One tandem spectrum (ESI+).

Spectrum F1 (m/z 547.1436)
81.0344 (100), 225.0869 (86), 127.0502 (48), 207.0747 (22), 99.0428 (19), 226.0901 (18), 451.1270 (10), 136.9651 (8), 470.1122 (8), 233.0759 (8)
Ion C20H28N4O12P+, likely [M+H]+ of C20H27N4O12P; structure open. Likely class: Pyrimidine nucleotides. tR 2.1 min.
Ranked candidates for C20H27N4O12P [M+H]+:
- Cc1cn(C2CC(O)C(COP(=O)(O)OC3CC(n4cc(C)c(=O)[nH]c4=O)OC3CO)O2)c(=O)[nH]c1=O (0.45)
- Cc1cn(C2CC(OP(=O)(O)OC3CC(n4cc(C)c(=O)[nH]c4=O)OC3CO)C(CO)O2)c(=O)[nH]c1=O (0.20)
- Cc1cn2c(=O)nc1C1N(C(=O)NC(=O)C1(C)O)C1CC(OP(=O)(O)OCC3OC2CC3O)C(CO)O1 (0.03)
- none of these (0.32)
Peaks:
- 233.0759: C8H13N2O6+
- 225.0869: C10H13N2O4+
- 127.0502: C5H7N2O2+

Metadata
Mass spectrometer: impact
Preparation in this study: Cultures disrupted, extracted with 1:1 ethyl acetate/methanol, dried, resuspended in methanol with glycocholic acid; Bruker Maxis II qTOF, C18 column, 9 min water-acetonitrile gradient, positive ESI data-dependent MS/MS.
Medium: Soothill artificial sputum medium
Setting: static 24-well plate, 37 C
Run type: medium control
Time: 72 h
Data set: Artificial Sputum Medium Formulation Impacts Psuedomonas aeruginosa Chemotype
